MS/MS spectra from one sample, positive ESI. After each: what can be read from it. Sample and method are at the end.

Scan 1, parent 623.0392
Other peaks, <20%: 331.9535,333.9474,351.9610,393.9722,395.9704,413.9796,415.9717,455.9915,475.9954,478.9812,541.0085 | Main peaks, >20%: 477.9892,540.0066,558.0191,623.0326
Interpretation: Reads as inorganic or metal-containing ion. This scan alone may not settle the call. Estimated probability 0.75. It comes off at 7.9 min.

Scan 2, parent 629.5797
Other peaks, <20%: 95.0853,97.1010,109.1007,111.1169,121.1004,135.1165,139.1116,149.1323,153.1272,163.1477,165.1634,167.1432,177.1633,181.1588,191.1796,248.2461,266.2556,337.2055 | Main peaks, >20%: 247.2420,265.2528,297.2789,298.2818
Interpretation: Ion formula C38H77O6+; adduct and structure open. This scan alone may not settle the call. Estimated probability 0.91. It comes off at 8.1 min.
Fragment ions: m/z 111.1169 C8H15+; m/z 121.1004 C9H13+; m/z 135.1165 C10H15+; m/z 149.1323 C11H17+; m/z 163.1477 C12H19+; m/z 247.2420 C18H31+; m/z 265.2528 C18H33O+; m/z 297.2789 C19H37O2+

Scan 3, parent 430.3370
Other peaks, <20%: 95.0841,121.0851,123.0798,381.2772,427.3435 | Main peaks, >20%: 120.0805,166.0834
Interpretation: Tentatively the lipid FA 18:1 amide of phenylalanine (C27H43NO3, [M+H]+). Estimated probability 0.52. It comes off at 8.4 min.
Fragment ions: m/z 95.0841 C7H11+; m/z 120.0805 C8H10N+; m/z 123.0798 C8H11O+; m/z 166.0834 C9H12NO2+; m/z 381.2772 C26H37O2+

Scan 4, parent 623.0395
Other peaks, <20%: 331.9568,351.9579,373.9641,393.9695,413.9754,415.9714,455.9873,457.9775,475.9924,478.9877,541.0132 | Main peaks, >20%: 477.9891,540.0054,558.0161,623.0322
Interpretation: Reads as inorganic or metal-containing ion. This scan alone may not settle the call. Estimated probability 0.74. It comes off at 8.5 min.

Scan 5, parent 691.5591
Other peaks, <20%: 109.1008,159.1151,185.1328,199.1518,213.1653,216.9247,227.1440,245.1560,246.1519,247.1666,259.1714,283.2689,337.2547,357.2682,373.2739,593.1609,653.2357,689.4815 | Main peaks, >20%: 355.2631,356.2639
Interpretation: Ion C42H75O7+, likely [M+H]+ of C42H74O7; structure open. Estimated probability 0.83. It comes off at 8.9 min.
Chance of each structure for C42H74O7 [M+H]+: CCCCCCC(O)CCCCCCCCCCC(=O)OC1CCC2(C)C(C1)CC(O)C1C2CC(O)C2(C)C(C(C)CCC(=O)O)CCC12 (in silico) 0.17; CCCCCCC(CCCCCCCCCCC(=O)O)OC(=O)CCC(C)C1CCC2C3C(O)CC4CC(O)CCC4(C)C3CC(O)C12C (in silico) 0.04; not listed 0.79
Fragment ions: m/z 355.2631 C24H35O2+; m/z 373.2739 C24H37O3+

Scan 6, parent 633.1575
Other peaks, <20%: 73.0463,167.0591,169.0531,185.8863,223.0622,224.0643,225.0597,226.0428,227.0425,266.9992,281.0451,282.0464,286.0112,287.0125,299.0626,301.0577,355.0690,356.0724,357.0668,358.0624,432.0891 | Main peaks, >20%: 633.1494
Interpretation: Reads as siloxane background ion. This scan alone may not settle the call. Estimated probability 0.92. It comes off at 9.0 min.

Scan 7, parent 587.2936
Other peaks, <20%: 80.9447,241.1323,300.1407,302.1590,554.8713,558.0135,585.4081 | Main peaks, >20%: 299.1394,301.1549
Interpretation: Ion C33H39N4O6+, likely [M+H]+ of C33H38N4O6; structure open. Likely class: Tetrapyrroles and derivatives. Estimated probability 0.72. It comes off at 9.1 min.
Chance of each structure for C33H38N4O6 [M+H]+: C=CC1=C(C)C(=O)NC1=Cc1[nH]c(Cc2[nH]c(CC3=NC(=O)C(CC)=C3C)c(C)c2CCC(=O)O)c(CCC(=O)O)c1C 0.42; not listed 0.58
Fragment ions: m/z 241.1323 C15H17N2O+

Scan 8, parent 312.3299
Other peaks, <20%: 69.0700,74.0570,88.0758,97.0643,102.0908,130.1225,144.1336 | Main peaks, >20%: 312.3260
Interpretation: Best ion formula, uncertain: C20H42NO+. This scan alone may not settle the call. Estimated probability 0.52. It comes off at 9.2 min.
Chance of each structure for C20H41NO [M+H]+: Icosanamide, CCCCCCCCCCCCCCCCCCCC(N)=O 0.13; 4-hexadecylmorpholine, CCCCCCCCCCCCCCCCN1CCOCC1 0.04; not listed 0.83
Fragment ions: m/z 69.0700 C5H9+; m/z 88.0758 C4H10NO+; m/z 97.0643 C6H9O+; m/z 102.0908 C5H12NO+; m/z 130.1225 C7H16NO+; m/z 312.3260 C20H42NO+ (precursor)

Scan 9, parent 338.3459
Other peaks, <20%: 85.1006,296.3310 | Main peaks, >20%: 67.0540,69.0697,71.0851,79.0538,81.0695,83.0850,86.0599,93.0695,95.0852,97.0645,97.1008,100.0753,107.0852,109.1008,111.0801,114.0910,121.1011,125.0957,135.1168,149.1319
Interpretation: Likely the lipid FA 22:1 amide (C22H43NO, [M+H]+). Estimated probability 0.82. It comes off at 9.2 min.
Fragment ions: m/z 67.0540 C5H7+; m/z 69.0697 C5H9+; m/z 71.0851 C5H11+; m/z 79.0538 C6H7+; m/z 81.0695 C6H9+; m/z 83.0850 C6H11+; m/z 85.1006 C6H13+; m/z 86.0599 C4H8NO+; m/z 93.0695 C7H9+; m/z 95.0852 C7H11+; m/z 97.0645 C6H9O+; m/z 97.1008 C7H13+; m/z 100.0753 C5H10NO+; m/z 107.0852 C8H11+; m/z 109.1008 C8H13+; m/z 111.0801 C7H11O+; m/z 114.0910 C6H12NO+; m/z 121.1011 C9H13+; m/z 125.0957 C8H13O+; m/z 135.1168 C10H15+; m/z 149.1319 C11H17+; m/z 296.3310 C20H42N+

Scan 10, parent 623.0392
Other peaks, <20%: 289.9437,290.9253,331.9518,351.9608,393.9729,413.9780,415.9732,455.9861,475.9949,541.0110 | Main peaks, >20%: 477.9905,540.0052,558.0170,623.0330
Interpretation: Reads as inorganic or metal-containing ion. This scan alone may not settle the call. Estimated probability 0.77. It comes off at 9.5 min.

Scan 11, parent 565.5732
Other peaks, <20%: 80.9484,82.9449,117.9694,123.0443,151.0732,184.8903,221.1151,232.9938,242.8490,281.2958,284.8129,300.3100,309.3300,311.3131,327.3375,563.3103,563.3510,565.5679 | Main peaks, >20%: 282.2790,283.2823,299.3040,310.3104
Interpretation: Likely N-[2-(hexadecanoylamino)ethyl]octadecanamide, CCCCCCCCCCCCCCCCCC(=O)NCCNC(=O)CCCCCCCCCCCCCCC or a close isomer (C36H72N2O2, [M+H]+). Estimated probability 0.72. It comes off at 9.7 min.
Chance of each structure for C36H72N2O2 [M+H]+: N-[2-(hexadecanoylamino)ethyl]octadecanamide, CCCCCCCCCCCCCCCCCC(=O)NCCNC(=O)CCCCCCCCCCCCCCC 0.72; not listed 0.28
Fragment ions: m/z 123.0443 C7H7O2+; m/z 151.0732 C9H11O2+; m/z 281.2958 C18H37N2+; m/z 282.2790 C18H36NO+; m/z 299.3040 C18H39N2O+; m/z 310.3104 C20H40NO+; m/z 327.3375 C20H43N2O+; m/z 565.5679 C36H73N2O2+ (precursor)

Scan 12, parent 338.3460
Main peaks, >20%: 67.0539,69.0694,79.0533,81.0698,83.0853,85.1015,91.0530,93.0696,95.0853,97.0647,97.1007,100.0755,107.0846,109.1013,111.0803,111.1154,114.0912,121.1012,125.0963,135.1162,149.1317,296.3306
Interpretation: Ion C22H44NO+, likely [M+H]+ of C22H43NO; structure open. Estimated probability 0.92. It comes off at 9.7 min.
Fragment ions: m/z 67.0539 C5H7+; m/z 69.0694 C5H9+; m/z 79.0533 C6H7+; m/z 81.0698 C6H9+; m/z 83.0853 C6H11+; m/z 85.1015 C6H13+; m/z 91.0530 C7H7+; m/z 93.0696 C7H9+; m/z 95.0853 C7H11+; m/z 97.0647 C6H9O+; m/z 97.1007 C7H13+; m/z 100.0755 C5H10NO+; m/z 107.0846 C8H11+; m/z 109.1013 C8H13+; m/z 111.0803 C7H11O+; m/z 111.1154 C8H15+; m/z 114.0912 C6H12NO+; m/z 121.1012 C9H13+; m/z 125.0963 C8H13O+; m/z 135.1162 C10H15+; m/z 149.1317 C11H17+; m/z 296.3306 C20H42N+

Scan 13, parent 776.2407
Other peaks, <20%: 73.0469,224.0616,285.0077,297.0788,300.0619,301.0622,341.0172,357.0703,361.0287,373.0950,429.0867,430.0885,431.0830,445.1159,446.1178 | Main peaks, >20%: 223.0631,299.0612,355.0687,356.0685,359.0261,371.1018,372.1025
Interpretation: Reads as siloxane background ion. Estimated probability 0.95. It comes off at 10.0 min.

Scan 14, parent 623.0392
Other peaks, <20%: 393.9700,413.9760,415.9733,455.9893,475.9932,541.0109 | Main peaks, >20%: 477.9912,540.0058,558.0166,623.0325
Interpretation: Reads as inorganic or metal-containing ion. This scan alone may not settle the call. Estimated probability 0.77. It comes off at 10.0 min.

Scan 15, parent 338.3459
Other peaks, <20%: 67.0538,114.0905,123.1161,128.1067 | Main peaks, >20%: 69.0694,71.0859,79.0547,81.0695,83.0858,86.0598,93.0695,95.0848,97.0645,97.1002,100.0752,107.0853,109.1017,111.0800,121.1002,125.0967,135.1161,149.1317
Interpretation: Ion C22H44NO+, likely [M+H]+ of C22H43NO; structure open. This scan alone may not settle the call. Estimated probability 0.77. It comes off at 10.2 min.
Fragment ions: m/z 67.0538 C5H7+; m/z 69.0694 C5H9+; m/z 71.0859 C5H11+; m/z 79.0547 C6H7+; m/z 81.0695 C6H9+; m/z 83.0858 C6H11+; m/z 86.0598 C4H8NO+; m/z 93.0695 C7H9+; m/z 95.0848 C7H11+; m/z 97.0645 C6H9O+; m/z 97.1002 C7H13+; m/z 100.0752 C5H10NO+; m/z 107.0853 C8H11+; m/z 109.1017 C8H13+; m/z 111.0800 C7H11O+; m/z 114.0905 C6H12NO+; m/z 121.1002 C9H13+; m/z 123.1161 C9H15+; m/z 125.0967 C8H13O+; m/z 128.1067 C7H14NO+; m/z 135.1161 C10H15+; m/z 149.1317 C11H17+

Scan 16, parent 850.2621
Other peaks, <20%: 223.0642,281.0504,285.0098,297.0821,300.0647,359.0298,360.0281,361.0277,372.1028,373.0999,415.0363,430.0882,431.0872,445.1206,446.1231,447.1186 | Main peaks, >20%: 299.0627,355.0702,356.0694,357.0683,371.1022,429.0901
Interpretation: Reads as siloxane background ion. Estimated probability 0.95. It comes off at 10.4 min.

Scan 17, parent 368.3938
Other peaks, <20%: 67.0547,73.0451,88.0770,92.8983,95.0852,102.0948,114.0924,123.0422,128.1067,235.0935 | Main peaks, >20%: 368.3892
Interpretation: Best ion formula, uncertain: C24H50NO+. This scan alone may not settle the call. It comes off at 10.4 min.

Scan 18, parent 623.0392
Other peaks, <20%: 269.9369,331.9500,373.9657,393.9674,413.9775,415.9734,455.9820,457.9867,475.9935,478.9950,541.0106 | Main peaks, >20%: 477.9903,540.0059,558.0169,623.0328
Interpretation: Reads as inorganic or metal-containing ion. This scan alone may not settle the call. Estimated probability 0.77. It comes off at 10.5 min.

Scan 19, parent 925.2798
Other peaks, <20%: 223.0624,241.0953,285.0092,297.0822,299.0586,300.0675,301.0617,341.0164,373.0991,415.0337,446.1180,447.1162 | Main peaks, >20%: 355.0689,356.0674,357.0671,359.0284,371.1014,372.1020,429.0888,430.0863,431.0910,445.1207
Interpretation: Reads as siloxane background ion. Estimated probability 0.95. It comes off at 10.9 min.

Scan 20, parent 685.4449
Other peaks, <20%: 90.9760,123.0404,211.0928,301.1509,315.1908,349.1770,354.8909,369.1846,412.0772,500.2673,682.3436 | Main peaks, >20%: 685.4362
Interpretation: Best ion formula, uncertain: C42H63NaO4P+. This ion alone may not settle the call. It comes off at 11.2 min.

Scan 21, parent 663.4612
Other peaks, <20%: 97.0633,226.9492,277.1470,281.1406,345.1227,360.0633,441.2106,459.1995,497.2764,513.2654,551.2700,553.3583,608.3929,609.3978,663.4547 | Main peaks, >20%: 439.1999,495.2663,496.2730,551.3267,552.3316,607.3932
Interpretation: Likely Tris(2,4-di-tert-butylphenyl)phosphate, CC(C)(C)c1ccc(OP(=O)(Oc2ccc(C(C)(C)C)cc2C(C)(C)C)Oc2ccc(C(C)(C)C)cc2C(C)(C)C)c(C(C)(C)C)c1 (C42H63O4P, [M+H]+). Estimated probability 0.82. It comes off at 11.2 min.
Chance of each structure for C42H63O4P [M+H]+: Tris(2,4-di-tert-butylphenyl)phosphate, CC(C)(C)c1ccc(OP(=O)(Oc2ccc(C(C)(C)C)cc2C(C)(C)C)Oc2ccc(C(C)(C)C)cc2C(C)(C)C)c(C(C)(C)C)c1 0.82; not listed 0.18
Fragment ions: m/z 97.0633 C6H9O+; m/z 439.1999 C26H32O4P+; m/z 495.2663 C30H40O4P+; m/z 551.3267 C34H48O4P+; m/z 607.3932 C38H56O4P+; m/z 663.4547 C42H64O4P+ (precursor)

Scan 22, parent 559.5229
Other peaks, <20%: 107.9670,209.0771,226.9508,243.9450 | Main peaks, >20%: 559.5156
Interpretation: Reads as inorganic or metal-containing ion. This scan alone may not settle the call. Estimated probability 0.75. It comes off at 11.4 min.

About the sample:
Sample origin: Homo sapiens
Instrument: maXis
Preparation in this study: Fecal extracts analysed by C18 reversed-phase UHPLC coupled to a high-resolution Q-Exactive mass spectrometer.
Clinical group: Crohn's disease
Material: feces
Study: IBD Severity Part 2 Human Samples
Repository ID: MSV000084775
